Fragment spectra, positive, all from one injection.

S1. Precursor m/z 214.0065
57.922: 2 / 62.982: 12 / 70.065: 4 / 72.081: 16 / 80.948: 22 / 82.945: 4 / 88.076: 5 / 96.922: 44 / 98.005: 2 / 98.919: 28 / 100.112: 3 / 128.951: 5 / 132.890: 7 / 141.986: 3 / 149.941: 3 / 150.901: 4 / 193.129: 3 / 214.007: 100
Reads as inorganic or metal-containing ion. RT 18 s.

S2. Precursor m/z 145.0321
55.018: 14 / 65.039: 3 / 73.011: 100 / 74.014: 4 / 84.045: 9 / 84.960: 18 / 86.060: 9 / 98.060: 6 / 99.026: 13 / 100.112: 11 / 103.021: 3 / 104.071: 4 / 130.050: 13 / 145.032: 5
Best ion formula, uncertain: C6H9O2S+. The call may need more than this one scan. RT 26 s.
Annotated peaks: 55.018 C3H3O+ loss of C3H6OS | 73.011 C3H5S+ loss of C3H4O2 | 99.026 C5H7S+ loss of CH2O2 | 145.032 C6H9O2S+ (precursor)

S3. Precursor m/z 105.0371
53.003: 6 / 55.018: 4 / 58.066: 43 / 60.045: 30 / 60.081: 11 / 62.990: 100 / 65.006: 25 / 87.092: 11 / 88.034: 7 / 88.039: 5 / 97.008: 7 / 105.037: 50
Best ion formula, uncertain: C4H9OS+. The call may need more than this one scan. RT 27 s.
Annotated peaks: 62.990 CH3OS+ loss of C3H6 | 65.006 CH5OS+ loss of C3H4 | 105.037 C4H9OS+ (precursor)

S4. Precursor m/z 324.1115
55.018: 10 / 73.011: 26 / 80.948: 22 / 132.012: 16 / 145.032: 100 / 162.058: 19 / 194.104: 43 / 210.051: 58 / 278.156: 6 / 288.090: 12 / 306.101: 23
Best ion formula, uncertain: C12H22NO7S+. RT 30 s.
Structure candidates for C12H21NO7S [M+H]+, most likely first: C=CCSCC(NCC1(O)OCC(O)C(O)C1O)C(=O)O: 0.12 | Entadamide A beta-D-glucopyranoside, CSC=CC(=O)NCCOC1OC(CO)C(O)C(O)C1O: 0.04 | something else: 0.84
Annotated peaks: 55.018 C3H3O+ | 73.011 C3H5S+ | 132.012 C4H6NO2S+ | 145.032 C6H9O2S+ | 162.058 C6H12NO2S+ | 288.090 C12H18NO5S+ loss of 2 H2O | 306.101 C12H20NO6S+ loss of H2O

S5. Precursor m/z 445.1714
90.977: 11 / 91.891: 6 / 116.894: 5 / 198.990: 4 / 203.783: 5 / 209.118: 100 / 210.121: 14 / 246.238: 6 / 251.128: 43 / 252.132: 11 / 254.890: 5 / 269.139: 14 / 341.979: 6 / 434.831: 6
Best ion formula, uncertain: C20H29O11+. This ion alone may not settle the call. RT 237 s.
Annotated peaks: 209.118 C12H17O3+ | 251.128 C14H19O4+ | 269.139 C14H21O5+

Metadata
Organism or sample type: Homo sapiens
MS platform: Q Exactive
This injection: material: serum
Project: U19 T1000 Serum Untargeted Metabolomics
